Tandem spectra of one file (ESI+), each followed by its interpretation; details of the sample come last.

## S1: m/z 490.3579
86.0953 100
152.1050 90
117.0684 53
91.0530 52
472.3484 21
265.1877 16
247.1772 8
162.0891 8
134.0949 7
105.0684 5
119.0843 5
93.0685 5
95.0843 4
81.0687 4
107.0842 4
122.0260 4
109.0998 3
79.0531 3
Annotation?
Mass differences fit H2O to 472.3484. Small ions: 86.0953 C5H12N+. Commonly read as 86.0953 (leucine or isoleucine immonium), though other structures fit. No formula scored well. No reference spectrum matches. RT = 439 s

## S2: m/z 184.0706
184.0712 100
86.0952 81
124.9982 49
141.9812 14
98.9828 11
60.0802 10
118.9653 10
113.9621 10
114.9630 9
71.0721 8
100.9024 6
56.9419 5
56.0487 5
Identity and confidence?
Mass differences fit C3H9N to 124.9982. Small ions: 86.0952 C5H12N+, 60.0802 C3H10N+, 56.0487 C3H6N+. No formula scored well. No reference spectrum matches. RT = 447 s

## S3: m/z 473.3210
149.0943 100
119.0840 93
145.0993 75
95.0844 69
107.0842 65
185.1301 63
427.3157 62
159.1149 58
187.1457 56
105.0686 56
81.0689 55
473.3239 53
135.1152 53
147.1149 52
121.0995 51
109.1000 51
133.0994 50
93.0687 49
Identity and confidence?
Mass differences fit CH2O2 to 427.3157. No formula scored well. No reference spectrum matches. RT = 348 s

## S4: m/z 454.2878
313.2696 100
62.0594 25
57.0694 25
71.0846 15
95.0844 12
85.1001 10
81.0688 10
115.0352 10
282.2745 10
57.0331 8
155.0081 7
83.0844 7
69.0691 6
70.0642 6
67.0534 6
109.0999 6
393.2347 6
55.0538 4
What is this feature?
Mass differences fit C2H8NO4P to 313.2696. Small ions: 85.1001 C6H13+, 83.0844 C6H11+, 71.0846 C5H11+, 70.0642 C4H8N+, 69.0691 C5H9+, 62.0594 C2H8NO+, 57.0694 C4H9+, 57.0331 C3H5O+. No formula scored well. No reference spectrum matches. RT = 464 s

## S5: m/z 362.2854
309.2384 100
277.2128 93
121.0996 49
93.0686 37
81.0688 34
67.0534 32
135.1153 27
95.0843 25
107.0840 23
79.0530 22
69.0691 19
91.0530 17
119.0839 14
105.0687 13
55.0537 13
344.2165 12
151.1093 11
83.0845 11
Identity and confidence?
Small ions: 83.0845 C6H11+, 69.0691 C5H9+, 55.0537 C4H7+. No formula scored well. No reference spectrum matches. RT = 402 s

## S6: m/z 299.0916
107.0490 100 C7H7O+
253.0846 16 C16H13O3+
281.0805 14 C17H13O4+
299.0897 13 C17H15O5+ precursor
239.0696 11 C15H11O3+
84.0807 8
95.0853 7
69.0699 6 C5H9+
105.0697 6 C8H9+
70.0651 5
81.0697 5 C6H9+
93.0698 5 C7H9+
161.0590 5 C10H9O2+
91.0541 5 C7H7+
147.0435 4 C9H7O2+
79.0542 4 C6H7+
86.0964 4
67.0543 4
Which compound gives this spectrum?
Ion C17H15O5+, likely [M+H]+ of C17H14O5; structure open. RT = 266 s.
Ranked candidates for C17H14O5 [M+H]+: O=C1C=C(c2ccc(O)cc2O)C(Cc2ccc(O)cc2)O1, p=41% | O=C1OC(Cc2ccc(O)cc2)C(c2ccc(O)cc2)=C1O, p=4% | something else, p=55%

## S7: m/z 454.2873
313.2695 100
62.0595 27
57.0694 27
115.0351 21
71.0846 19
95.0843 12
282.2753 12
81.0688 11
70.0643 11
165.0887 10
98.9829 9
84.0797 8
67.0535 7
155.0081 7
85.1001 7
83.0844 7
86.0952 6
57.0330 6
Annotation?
Mass differences fit C2H8NO4P to 313.2695. Small ions: 85.1001 C6H13+, 84.0797 C5H10N+, 83.0844 C6H11+, 71.0846 C5H11+, 70.0643 C4H8N+, 67.0535 C5H7+, 62.0595 C2H8NO+, 57.0694 C4H9+, 57.0330 C3H5O+. No formula scored well. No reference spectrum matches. RT = 502 s

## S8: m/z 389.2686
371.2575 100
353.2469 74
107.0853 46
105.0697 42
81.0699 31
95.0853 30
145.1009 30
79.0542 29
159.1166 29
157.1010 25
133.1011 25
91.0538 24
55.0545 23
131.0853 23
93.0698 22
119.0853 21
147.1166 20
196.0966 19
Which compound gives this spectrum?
Mass differences fit H2O to 371.2575, 2 H2O to 353.2469. Small ions: 159.1166 C12H15+, 157.1010 C12H13+, 147.1166 C11H15+, 145.1009 C11H13+, 133.1011 C10H13+, 131.0853 C10H11+, 119.0853 C9H11+, 107.0853 C8H11+, 105.0697 C8H9+, 95.0853 C7H11+, 93.0698 C7H9+, 91.0538 C7H7+, 81.0699 C6H9+, 79.0542 C6H7+, 55.0545 C4H7+. Commonly read as 91.0538 (benzyl or tropylium), though other structures fit. No formula scored well. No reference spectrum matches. RT = 314 s

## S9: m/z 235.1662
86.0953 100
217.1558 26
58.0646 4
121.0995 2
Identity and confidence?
Mass differences fit H2O to 217.1558. Formula candidates: C10H23N2O4+ (78% of fragment height). The first would be C10H22N2O4 as [M+H]+. If C10H23N2O4+: main product ions: 217.1558 C10H21N2O3+, 86.0953 C5H12N+. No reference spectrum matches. RT = 342 s

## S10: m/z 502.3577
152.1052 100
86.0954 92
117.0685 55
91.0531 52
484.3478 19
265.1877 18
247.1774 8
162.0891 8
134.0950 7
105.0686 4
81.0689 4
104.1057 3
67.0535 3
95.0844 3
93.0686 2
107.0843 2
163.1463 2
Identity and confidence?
Mass differences fit H2O to 484.3478. Small ions: 86.0954 C5H12N+. Commonly read as 86.0954 (leucine or isoleucine immonium), though other structures fit. No formula scored well. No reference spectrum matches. RT = 442 s

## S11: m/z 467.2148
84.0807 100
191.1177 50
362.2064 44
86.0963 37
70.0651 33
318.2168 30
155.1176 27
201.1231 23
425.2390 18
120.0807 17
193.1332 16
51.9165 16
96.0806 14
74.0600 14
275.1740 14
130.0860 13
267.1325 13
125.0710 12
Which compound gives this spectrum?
Small ions: 120.0807 C8H10N+, 96.0806 C6H10N+, 86.0963 C5H12N+, 84.0807 C5H10N+, 74.0600 C3H8NO+, 70.0651 C4H8N+. Commonly read as 120.0807 (phenylalanine immonium), 86.0963 (leucine or isoleucine immonium), 84.0807 (lysine or pipecolate immonium), though other structures fit. No formula scored well. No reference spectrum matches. RT = 205 s

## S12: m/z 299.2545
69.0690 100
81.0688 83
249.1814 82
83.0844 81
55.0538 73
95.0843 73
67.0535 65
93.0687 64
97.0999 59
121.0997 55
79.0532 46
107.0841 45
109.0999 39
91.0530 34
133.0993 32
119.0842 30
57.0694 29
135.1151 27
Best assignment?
Small ions: 83.0844 C6H11+, 69.0690 C5H9+, 67.0535 C5H7+, 57.0694 C4H9+, 55.0538 C4H7+. No formula scored well. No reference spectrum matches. RT = 368 s

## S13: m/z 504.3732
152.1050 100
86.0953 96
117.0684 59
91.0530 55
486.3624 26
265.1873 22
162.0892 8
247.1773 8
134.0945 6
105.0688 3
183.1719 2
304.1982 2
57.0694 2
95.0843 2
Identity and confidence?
Mass differences fit H2O to 486.3624. Small ions: 86.0953 C5H12N+. Commonly read as 86.0953 (leucine or isoleucine immonium), though other structures fit. No formula scored well. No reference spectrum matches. RT = 455 s

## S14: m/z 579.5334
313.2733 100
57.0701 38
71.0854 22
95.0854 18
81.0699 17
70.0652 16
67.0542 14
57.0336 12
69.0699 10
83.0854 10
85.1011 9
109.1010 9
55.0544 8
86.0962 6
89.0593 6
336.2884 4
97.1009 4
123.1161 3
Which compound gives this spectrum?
Small ions: 109.1010 C8H13+, 95.0854 C7H11+, 89.0593 C4H9O2+, 86.0962 C5H12N+, 85.1011 C6H13+, 83.0854 C6H11+, 81.0699 C6H9+, 71.0854 C5H11+, 70.0652 C4H8N+, 69.0699 C5H9+, 67.0542 C5H7+, 57.0701 C4H9+, 57.0336 C3H5O+, 55.0544 C4H7+. Commonly read as 70.0652 (proline immonium), though other structures fit. No formula scored well. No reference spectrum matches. RT = 540 s

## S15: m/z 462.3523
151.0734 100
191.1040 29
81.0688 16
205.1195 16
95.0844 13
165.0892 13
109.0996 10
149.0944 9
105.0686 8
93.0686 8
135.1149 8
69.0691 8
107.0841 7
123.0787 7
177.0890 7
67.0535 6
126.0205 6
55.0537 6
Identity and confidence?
Small ions: 69.0691 C5H9+, 55.0537 C4H7+. No formula scored well. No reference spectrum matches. RT = 463 s

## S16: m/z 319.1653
319.1649 100 C17H23N2O4+ precursor
301.1536 62 C17H21N2O3+
257.1642 49 C16H21N2O+
283.1074 40
246.1358 29 C14H18N2O2+•
84.0807 27 C5H10N+
241.0964 25 C14H13N2O2+
301.1171 20
120.0807 15 C8H10N+
227.1177 13 C14H15N2O+
255.1130 13 C15H15N2O2+
148.0756 13 C9H10NO+
166.0860 12 C9H12NO2+
95.0488 12 C6H7O+
136.0754 12 C8H10NO+
81.0698 12 C6H9+
256.0953 11 C15H14NO3+
231.1121 11 C13H15N2O2+
What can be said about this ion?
Ion C17H23N2O4+, likely [M+H]+ of C17H22N2O4; structure open. RT = 262 s.
Ranked candidates for C17H22N2O4 [M+H]+: CCc1c(Cc2[nH]c(C(=O)O)c(C)c2CC)[nH]c(C(=O)O)c1C, p=22% | Cc1[nH]c(C(=O)O)c(C)c1CCCc1c(C)[nH]c(C(=O)O)c1C, p=3% | something else, p=75%

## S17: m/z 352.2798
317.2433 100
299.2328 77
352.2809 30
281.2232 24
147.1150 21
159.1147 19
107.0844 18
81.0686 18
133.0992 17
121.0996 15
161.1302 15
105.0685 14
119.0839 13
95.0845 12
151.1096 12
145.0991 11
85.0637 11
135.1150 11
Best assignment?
Mass differences fit H2O + NH3 to 317.2433. No formula scored well. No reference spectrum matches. RT = 359 s

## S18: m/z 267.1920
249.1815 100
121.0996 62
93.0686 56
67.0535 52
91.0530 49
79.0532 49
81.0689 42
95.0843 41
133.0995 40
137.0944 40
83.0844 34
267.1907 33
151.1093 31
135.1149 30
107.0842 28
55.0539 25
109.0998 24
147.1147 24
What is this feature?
Mass differences fit H2O to 249.1815. Small ions: 83.0844 C6H11+, 67.0535 C5H7+, 55.0539 C4H7+. No formula scored well. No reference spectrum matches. RT = 328 s

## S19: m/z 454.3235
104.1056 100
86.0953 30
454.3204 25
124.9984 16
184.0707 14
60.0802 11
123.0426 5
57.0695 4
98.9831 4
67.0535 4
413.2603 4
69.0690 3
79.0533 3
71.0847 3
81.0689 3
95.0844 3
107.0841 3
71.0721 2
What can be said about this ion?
Small ions: 86.0953 C5H12N+, 60.0802 C3H10N+. No formula scored well. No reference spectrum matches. RT = 421 s

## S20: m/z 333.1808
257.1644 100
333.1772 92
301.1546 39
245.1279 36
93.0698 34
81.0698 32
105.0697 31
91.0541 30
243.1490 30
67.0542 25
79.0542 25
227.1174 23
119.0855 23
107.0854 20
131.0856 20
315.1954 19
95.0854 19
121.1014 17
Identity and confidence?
Mass differences fit CH4O to 301.1546. Small ions: 131.0856 C10H11+, 121.1014 C9H13+, 119.0855 C9H11+, 107.0854 C8H11+, 105.0697 C8H9+, 95.0854 C7H11+, 93.0698 C7H9+, 91.0541 C7H7+, 81.0698 C6H9+, 79.0542 C6H7+, 67.0542 C5H7+. Commonly read as 91.0541 (benzyl or tropylium), though other structures fit. Formula candidates: C18H25N2O4+ (96% of fragment height). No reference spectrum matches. RT = 313 s

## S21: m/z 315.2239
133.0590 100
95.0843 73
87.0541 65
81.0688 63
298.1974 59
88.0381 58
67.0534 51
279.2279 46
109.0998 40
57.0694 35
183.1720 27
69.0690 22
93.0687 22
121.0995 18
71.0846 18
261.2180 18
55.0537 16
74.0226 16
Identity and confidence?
Mass differences fit NH3 to 298.1974. Small ions: 88.0381 C3H6NO2+, 87.0541 C3H7N2O+, 74.0226 C2H4NO2+, 71.0846 C5H11+, 69.0690 C5H9+, 57.0694 C4H9+, 55.0537 C4H7+. No formula scored well. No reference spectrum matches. RT = 385 s

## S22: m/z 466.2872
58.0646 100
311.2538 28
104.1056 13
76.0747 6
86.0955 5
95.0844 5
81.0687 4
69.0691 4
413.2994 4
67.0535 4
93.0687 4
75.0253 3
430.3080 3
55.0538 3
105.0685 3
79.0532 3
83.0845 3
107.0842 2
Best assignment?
Small ions: 86.0955 C5H12N+, 76.0747 C3H10NO+, 58.0646 C3H8N+. No formula scored well. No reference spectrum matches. RT = 423 s

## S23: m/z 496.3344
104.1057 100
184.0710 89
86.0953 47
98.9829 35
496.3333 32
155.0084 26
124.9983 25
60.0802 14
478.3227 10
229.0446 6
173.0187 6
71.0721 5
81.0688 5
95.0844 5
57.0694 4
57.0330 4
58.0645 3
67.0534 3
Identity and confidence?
Small ions: 86.0953 C5H12N+, 60.0802 C3H10N+. No formula scored well. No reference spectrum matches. RT = 501 s

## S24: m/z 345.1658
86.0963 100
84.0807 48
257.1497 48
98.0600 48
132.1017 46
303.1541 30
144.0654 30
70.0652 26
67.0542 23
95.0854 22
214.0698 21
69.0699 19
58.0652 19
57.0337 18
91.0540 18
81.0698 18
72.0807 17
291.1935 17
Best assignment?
Mass differences fit C2H2O to 303.1541. Small ions: 144.0654 C6H10NO3+, 95.0854 C7H11+, 91.0540 C7H7+, 86.0963 C5H12N+, 84.0807 C5H10N+, 81.0698 C6H9+, 72.0807 C4H10N+, 70.0652 C4H8N+, 69.0699 C5H9+, 67.0542 C5H7+, 58.0652 C3H8N+, 57.0337 C3H5O+. Commonly read as 91.0540 (benzyl or tropylium), 86.0963 (leucine or isoleucine immonium), 84.0807 (lysine or pipecolate immonium), though other structures fit. Formula candidates: C15H25N2O7+ (96% of fragment height). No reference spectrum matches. RT = 254 s

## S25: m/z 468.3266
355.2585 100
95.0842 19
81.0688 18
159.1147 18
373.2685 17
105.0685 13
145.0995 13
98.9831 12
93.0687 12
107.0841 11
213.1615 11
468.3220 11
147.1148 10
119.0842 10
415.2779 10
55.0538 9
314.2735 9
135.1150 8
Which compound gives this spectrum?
Small ions: 55.0538 C4H7+. No formula scored well. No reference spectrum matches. RT = 395 s

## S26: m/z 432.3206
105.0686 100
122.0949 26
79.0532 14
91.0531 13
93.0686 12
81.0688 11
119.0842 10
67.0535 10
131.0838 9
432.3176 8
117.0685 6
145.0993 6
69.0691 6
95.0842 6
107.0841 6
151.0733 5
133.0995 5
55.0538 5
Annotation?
Small ions: 69.0691 C5H9+, 67.0535 C5H7+. No formula scored well. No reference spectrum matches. RT = 521 s

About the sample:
Sample origin: Mus musculus
Instrument: Q Exactive
Material: feces
Method: Q Exactive
Strain: C57BL/6J
Title: Hyperglycemic Gut Antibiotic Resilience
Tags: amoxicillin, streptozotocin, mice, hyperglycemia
